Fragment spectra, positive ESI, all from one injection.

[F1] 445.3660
strong (>30%): 429.363 428.359 427.357 [C29H47O2+ (loss of H2O)] 165.090 [C10H13O2+]
medium (5-30%): 443.316 442.372 164.081 149.095 [C10H13O+] 137.095 [C9H13O+] 121.099 [C9H13+]
Interpretation: Ion C29H49O3+, likely [M+H]+ of C29H48O3; structure open. Likely class: Prenol lipids. Observed at 11.1 min.
Candidates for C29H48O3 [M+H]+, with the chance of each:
0.04 Cc1c(C)c2c(c(C)c1O)CC(=O)C(C)(CCCC(C)CCCC(C)CCCC(C)C)O2
0.03 Cc1c(C)c2c(c(C)c1O)CCC(C)(CCCC(C)CCCC(C)CCCC(C)C=O)O2 (in silico)
0.03 Cc1c(C)c2c(c(C)c1O)CCC(C)(CCCC(C)CCCC(C)CCCC1(C)CO1)O2 (in silico)
0.90 something else

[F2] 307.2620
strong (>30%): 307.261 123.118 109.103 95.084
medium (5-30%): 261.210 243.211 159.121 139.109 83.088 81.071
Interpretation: The ion is C20H35O2+. A better scan would help confirm this. Observed at 11.1 min.

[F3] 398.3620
strong (>30%): 398.361 [precursor] 132.102 [C6H14NO2+] 86.097 [C5H12N+]
medium (5-30%): 352.356 [C23H46NO+ (loss of CH2O2)] 133.109
weak (<5%): 352.401 150.113 109.103 87.100 85.030
Interpretation: [M+H]+ of C24H47NO3; a weak lead is 4-methyl-2-(octadecanoylamino)pentanoic acid, CCCCCCCCCCCCCCCCCC(=O)NC(CC(C)C)C(=O)O or something close to it. Likely class: Carboxylic acids and derivatives. Observed at 11.1 min.
Candidates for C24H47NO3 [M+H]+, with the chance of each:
0.35 4-methyl-2-(octadecanoylamino)pentanoic acid, CCCCCCCCCCCCCCCCCC(=O)NC(CC(C)C)C(=O)O
0.05 3-methyl-2-(octadecanoylamino)pentanoic acid, CCCCCCCCCCCCCCCCCC(=O)NC(C(=O)O)C(C)CC
0.60 something else

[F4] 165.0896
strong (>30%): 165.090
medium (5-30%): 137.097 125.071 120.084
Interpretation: Ion formula probably C10H13O2+. A better scan would help confirm this. Observed at 11.1 min.

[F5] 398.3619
strong (>30%): 398.362 [precursor] 132.102 [C6H14NO2+] 86.097
medium (5-30%): 381.956 295.240 225.185 [C14H25O2+ (loss of C10H23NO)] 204.135 139.084 133.101 [C10H13+] 109.102 [C8H13+]
Interpretation: [M+H]+ of C24H47NO3; a weak lead is 4-methyl-2-(octadecanoylamino)pentanoic acid, CCCCCCCCCCCCCCCCCC(=O)NC(CC(C)C)C(=O)O or something close to it. A better scan would help confirm this. Observed at 11.1 min.
Candidates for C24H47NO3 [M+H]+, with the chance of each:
0.19 4-methyl-2-(octadecanoylamino)pentanoic acid, CCCCCCCCCCCCCCCCCC(=O)NC(CC(C)C)C(=O)O
0.08 2-(octadecanoylamino)hexanoic acid, CCCCCCCCCCCCCCCCCC(=O)NC(CCCC)C(=O)O
0.73 something else

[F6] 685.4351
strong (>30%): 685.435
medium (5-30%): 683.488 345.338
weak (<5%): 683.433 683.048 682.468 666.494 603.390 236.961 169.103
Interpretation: Ion formula probably C42H63NaO4P+. Another ion of the same compound would help confirm this. Observed at 11.1 min.

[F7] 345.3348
strong (>30%): 93.055 [C3H9O3+] 75.045 [C3H7O2+]
medium (5-30%): 345.339 [precursor] 326.140 314.117 299.260 203.111 139.090 111.117 [C8H15+] 85.103
Interpretation: Probably MG O-18:0, C21H44O3, as [M+H]+. A better scan would help confirm this. Observed at 11.2 min.

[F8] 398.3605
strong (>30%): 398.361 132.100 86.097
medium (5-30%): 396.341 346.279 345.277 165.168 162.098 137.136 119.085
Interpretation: The ion is C24H48NO3+. Much of the strong signal is not assigned to this ion. Observed at 11.2 min.

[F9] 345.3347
strong (>30%): 93.055 [C3H9O3+] 75.046
medium (5-30%): 343.294 331.317 [C20H43O3+ (loss of CH2)] 327.334 284.314 253.298 113.132 [C8H17+] 113.060 85.101 [C6H13+]
Interpretation: Probably MG O-18:0, C21H44O3, as [M+H]+. A better scan would help confirm this. Observed at 11.2 min.

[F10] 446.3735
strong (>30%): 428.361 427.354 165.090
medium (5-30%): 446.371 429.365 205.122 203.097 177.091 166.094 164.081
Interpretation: Neutral losses: H2O to 428.361. Formula candidates: C27H48N3O2+, score 0.24; C25H53NO3P+, score 0.13. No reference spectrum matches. Observed at 11.2 min.

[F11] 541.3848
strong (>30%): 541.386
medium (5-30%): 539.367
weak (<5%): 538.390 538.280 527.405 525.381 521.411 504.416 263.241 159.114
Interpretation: Formula: undetermined. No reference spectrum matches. Observed at 11.2 min.

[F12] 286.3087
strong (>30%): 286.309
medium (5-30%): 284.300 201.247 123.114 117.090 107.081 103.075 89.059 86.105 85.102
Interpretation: Ion formula probably C18H40NO+. A better scan would help confirm this. Observed at 11.2 min.

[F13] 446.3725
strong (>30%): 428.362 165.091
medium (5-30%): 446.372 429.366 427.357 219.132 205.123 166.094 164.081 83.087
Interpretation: Ion formula probably C29H49O3+. The selected precursor is its M+1 isotope peak. Observed at 11.2 min.

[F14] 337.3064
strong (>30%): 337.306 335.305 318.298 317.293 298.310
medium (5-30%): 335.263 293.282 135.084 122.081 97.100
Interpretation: Low-mass fragments fit 122.081 C4H12NO3+, 97.100 C7H13+. Formula: undetermined. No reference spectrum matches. Observed at 11.2 min.

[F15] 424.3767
strong (>30%): 424.377 [precursor] 132.102 [C6H14NO2+] 86.097 [C5H12N+]
medium (5-30%): 406.346 405.330 400.238 395.223 378.370 [C25H48NO+ (loss of CH2O2)] 165.092 81.069 [C6H9+]
Interpretation: A weak lead: FA 20:1 amide of leucine, C26H49NO3, [M+H]+. Observed at 11.2 min.

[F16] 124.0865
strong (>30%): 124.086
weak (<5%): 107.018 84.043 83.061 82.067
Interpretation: The ion is C6H10N3+. Observed at 11.3 min.

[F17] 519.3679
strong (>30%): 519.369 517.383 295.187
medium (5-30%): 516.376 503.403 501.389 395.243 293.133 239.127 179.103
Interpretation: Formula: undetermined. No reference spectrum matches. Observed at 11.3 min.

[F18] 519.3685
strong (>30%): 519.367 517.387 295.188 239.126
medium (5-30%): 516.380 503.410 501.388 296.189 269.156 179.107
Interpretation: Formula: undetermined. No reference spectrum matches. Observed at 11.3 min.

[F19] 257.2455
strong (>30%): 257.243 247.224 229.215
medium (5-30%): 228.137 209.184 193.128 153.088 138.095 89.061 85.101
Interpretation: Neutral losses: C2H4 to 229.215. Formula: undetermined. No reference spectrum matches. Observed at 11.3 min.

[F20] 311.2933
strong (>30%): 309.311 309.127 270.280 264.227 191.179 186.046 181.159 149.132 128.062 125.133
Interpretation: Ion formula probably C20H39O2+. Much of the strong signal is not assigned to this ion. Observed at 11.3 min.

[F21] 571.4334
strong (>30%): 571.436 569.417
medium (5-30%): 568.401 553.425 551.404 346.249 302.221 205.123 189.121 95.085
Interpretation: Ion formula probably C36H59O5+. Observed at 11.3 min.

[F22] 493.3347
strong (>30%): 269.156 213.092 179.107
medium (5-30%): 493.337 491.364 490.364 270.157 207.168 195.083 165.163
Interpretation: Low-mass fragments fit 165.163 C12H21+. Formula: undetermined. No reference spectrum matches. Observed at 11.4 min.

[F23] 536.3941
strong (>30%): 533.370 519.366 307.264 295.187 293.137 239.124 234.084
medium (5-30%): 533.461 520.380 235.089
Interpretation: Neutral losses: NH3 to 519.366. Formula: undetermined. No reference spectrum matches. Observed at 11.4 min.

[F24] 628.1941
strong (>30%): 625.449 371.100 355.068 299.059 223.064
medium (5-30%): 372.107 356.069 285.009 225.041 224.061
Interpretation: Likely siloxane background ion. A better scan would help confirm this. Observed at 11.4 min.

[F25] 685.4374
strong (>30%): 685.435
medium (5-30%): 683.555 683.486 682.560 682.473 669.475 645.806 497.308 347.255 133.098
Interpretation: Ion formula probably C42H63NaO4P+. Another ion of the same compound would help confirm this. Observed at 11.4 min.

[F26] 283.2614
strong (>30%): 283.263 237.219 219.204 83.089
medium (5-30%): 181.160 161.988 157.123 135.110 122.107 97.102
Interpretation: Probably FA 16:1 ethyl ester, C18H34O2, as [M+H]+. Observed at 11.4 min.

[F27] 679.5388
strong (>30%): 679.538 [precursor] 539.522 538.519 [C34H68NO3+ (loss of C2H8NO4P)]
medium (5-30%): 677.491 540.521 326.301 308.293 [C20H38NO+]
weak (<5%): 676.544 520.515 184.075 [C12H10NO+]
Interpretation: A weak lead: PE-Cer 34:0;O3, C36H75N2O7P, [M+H]+. Observed at 11.4 min.

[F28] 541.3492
strong (>30%): 541.349 [precursor]
medium (5-30%): 234.085 [C11H15NaO4+•]
weak (<5%): 539.370 539.327 538.310 485.287 [C27H42NaO6+ (loss of C4H8)] 235.091 233.077 [C11H14NaO4+] 175.072 [C9H12NaO2+]
Interpretation: Ion formula probably C31H50NaO6+. Observed at 11.4 min.

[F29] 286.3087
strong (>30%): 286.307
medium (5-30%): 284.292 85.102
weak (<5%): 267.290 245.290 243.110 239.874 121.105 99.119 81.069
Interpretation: Ion formula probably C18H40NO+. Observed at 11.4 min.

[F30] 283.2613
strong (>30%): 283.263 [precursor] 237.219 [C16H29O+ (loss of C2H6O)] 219.208 [C16H27+ (loss of C2H8O2)] 135.115 [C10H15+ (loss of C8H20O2)]
medium (5-30%): 238.222 163.148 149.135 125.099 121.101 [C9H13+ (loss of C9H22O2)] 81.069 [C6H9+]
Interpretation: Probably FA 16:1 ethyl ester, C18H34O2, as [M+H]+. Observed at 11.4 min.

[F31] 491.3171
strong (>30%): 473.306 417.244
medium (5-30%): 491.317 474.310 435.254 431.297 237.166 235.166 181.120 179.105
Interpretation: Neutral losses: H2O to 473.306, C4H8 to 435.254, C2H4O2 to 431.297. Formula: undetermined. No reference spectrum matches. Observed at 11.5 min.

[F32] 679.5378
strong (>30%): 679.538 [precursor] 539.523 538.519 [C34H68NO3+ (loss of C2H8NO4P)]
medium (5-30%): 520.506 [C34H66NO2+ (loss of C2H10NO5P)] 326.305 [C20H40NO2+] 308.290
weak (<5%): 677.510 676.543 312.290 184.072 [C5H15NO4P+]
Interpretation: A weak lead: PE-Cer 34:0;O3, C36H75N2O7P, [M+H]+. Observed at 11.5 min.

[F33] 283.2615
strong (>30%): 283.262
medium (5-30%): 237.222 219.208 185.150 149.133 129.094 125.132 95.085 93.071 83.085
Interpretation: The ion is C18H35O2+. Observed at 11.5 min.

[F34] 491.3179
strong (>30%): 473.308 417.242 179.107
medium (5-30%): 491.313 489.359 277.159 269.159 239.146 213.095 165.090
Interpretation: Neutral losses: H2O to 473.308. Formula: undetermined. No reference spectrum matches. Observed at 11.5 min.

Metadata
Organism: Mus musculus
Acquired on: maXis
Preparation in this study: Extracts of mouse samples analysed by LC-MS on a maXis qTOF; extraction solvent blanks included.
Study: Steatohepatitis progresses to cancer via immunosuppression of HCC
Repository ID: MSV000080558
